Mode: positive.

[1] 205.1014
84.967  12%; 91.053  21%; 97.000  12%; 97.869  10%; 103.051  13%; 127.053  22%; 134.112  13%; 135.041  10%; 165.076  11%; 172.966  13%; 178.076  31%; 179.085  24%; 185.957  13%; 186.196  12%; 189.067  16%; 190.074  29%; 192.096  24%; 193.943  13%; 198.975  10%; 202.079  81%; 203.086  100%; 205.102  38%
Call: Best ion formula, uncertain: C16H13+. RT 4.6 min.

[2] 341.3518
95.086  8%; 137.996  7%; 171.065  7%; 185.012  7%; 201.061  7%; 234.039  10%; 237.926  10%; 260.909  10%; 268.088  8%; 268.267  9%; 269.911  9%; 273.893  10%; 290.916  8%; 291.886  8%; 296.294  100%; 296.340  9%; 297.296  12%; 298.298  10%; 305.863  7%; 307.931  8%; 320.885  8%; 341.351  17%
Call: Best ion formula, uncertain: C21H45N2O+. A better scan would help confirm this. RT 6.5 min.
Annotated peaks: 296.294: C19H38NO+ (C2H7N lost); 341.351: C21H45N2O+ (precursor)

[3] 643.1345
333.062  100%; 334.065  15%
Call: Best ion formula, uncertain: C24H28N8NaO8S2+. A better scan would help confirm this. RT 3.9 min.

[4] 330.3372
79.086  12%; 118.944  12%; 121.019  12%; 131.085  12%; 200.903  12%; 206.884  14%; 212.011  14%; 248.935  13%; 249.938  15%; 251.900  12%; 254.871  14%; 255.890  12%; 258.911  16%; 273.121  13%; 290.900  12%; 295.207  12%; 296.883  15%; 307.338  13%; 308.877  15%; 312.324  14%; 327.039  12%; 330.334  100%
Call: Best ion formula, uncertain: C20H44NO2+. Much of the strong signal is not assigned to this ion. RT 6.5 min.

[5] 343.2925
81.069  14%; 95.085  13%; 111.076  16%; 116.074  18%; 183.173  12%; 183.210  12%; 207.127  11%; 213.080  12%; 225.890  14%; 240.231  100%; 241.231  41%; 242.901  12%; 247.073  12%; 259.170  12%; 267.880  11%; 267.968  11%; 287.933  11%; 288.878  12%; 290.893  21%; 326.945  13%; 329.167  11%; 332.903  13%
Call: By mass alone: 95.085 C7H11+, 81.069 C6H9+. RT 5.2 min.

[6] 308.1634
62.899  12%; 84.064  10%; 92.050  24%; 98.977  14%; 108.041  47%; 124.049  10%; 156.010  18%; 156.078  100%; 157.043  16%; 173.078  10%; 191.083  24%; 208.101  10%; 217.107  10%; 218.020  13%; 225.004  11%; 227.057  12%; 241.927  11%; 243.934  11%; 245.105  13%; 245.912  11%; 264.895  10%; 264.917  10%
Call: By mass alone: 92.050 C6H6N+. RT 4.0 min.

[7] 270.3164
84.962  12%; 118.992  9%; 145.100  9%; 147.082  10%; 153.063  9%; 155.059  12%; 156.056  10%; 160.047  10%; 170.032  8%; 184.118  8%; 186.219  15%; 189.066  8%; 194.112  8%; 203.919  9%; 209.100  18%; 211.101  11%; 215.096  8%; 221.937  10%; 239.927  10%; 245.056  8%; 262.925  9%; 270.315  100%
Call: Best ion formula, uncertain: C18H40N+. RT 6.1 min.

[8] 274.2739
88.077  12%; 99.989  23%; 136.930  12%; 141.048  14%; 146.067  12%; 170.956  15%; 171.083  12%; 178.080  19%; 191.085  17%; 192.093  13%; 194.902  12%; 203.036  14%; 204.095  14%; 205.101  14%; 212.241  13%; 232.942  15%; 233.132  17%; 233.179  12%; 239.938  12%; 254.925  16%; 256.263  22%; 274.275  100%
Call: Best ion formula, uncertain: C16H36NO2+. Much of the strong signal is not assigned to this ion. RT 5.3 min.

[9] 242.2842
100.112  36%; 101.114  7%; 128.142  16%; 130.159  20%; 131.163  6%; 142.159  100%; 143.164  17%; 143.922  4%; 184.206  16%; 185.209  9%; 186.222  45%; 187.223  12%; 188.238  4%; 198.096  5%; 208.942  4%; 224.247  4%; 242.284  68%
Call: Composition C16H36N+; not identified further. Likely class: Organonitrogen compounds. A better scan would help confirm this. RT 4.7 min.
Annotated peaks: 100.112: C6H14N+; 130.159: C8H20N+; 142.159: C9H20N+; 184.206: C12H26N+ (C4H10 lost); 186.222: C12H28N+ (C4H8 lost); 242.284: C16H36N+ (precursor)

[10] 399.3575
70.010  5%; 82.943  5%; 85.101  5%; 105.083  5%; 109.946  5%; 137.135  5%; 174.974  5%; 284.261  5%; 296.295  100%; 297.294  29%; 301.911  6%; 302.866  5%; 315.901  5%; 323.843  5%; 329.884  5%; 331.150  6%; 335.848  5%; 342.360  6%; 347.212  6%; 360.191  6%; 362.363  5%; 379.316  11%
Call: Likely formula C23H46N2O3 ([M+H]+, ion C23H47N2O3+). Likely class: Carboxylic acids and derivatives. RT 6.5 min.
Annotated peaks: 85.101: C6H13+; 296.295: C19H38NO+
Ranked candidates for C23H46N2O3 [M+H]+: 0.46 pendecamaine, CCCCCCCCCCCCCCCC(=O)NCCC[N+](C)(C)CC(=O)[O-]; 0.54 not listed

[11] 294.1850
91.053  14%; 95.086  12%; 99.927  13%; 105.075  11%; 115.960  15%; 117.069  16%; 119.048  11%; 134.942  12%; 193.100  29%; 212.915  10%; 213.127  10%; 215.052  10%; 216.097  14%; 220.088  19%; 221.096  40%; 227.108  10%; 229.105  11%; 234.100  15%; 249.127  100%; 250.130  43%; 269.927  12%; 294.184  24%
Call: Best ion formula, uncertain: C20H24NO+. RT 4.3 min.
Annotated peaks: 95.086: C7H11+; 119.048: C8H7O+; 193.100: C15H13+; 213.127: C15H17O+ (C5H7N lost); 220.088: C16H12O+•; 221.096: C16H13O+ (C4H11N lost); 249.127: C18H17O+ (C2H7N lost); 294.184: C20H24NO+ (precursor)

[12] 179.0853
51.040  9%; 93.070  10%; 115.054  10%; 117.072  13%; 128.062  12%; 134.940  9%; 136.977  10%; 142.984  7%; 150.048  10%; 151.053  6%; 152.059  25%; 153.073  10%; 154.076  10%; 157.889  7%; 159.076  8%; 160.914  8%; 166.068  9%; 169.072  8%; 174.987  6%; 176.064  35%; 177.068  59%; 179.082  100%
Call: Best ion formula, uncertain: C14H11+. RT 4.5 min.

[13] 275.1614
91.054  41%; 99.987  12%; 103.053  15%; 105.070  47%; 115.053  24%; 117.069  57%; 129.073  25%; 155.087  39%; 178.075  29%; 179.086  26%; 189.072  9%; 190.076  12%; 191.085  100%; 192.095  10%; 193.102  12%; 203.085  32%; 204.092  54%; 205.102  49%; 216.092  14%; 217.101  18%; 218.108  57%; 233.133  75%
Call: By mass alone: 105.070 C8H9+, 91.054 C7H7+. Commonly read as 91.054 (benzyl or tropylium), though other structures fit. RT 6.0 min.

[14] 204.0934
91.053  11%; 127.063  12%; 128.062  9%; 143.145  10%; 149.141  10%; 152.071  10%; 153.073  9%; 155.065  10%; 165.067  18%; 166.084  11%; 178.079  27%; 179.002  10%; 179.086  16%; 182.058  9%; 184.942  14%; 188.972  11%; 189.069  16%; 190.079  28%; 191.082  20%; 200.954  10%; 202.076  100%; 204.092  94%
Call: No confident match or formula. RT 4.6 min.

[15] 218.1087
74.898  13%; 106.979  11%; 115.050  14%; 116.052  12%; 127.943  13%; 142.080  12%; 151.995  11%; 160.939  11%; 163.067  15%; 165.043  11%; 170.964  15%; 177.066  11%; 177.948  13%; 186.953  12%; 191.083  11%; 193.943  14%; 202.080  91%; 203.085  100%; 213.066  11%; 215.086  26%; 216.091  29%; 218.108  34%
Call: No confident match or formula. RT 4.5 min.

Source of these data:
Mass spectrometer: maXis
This injection: method: C18 reverse phase, positive ESI LC-MS/MS; run type: blank
Keywords: Metabolomics
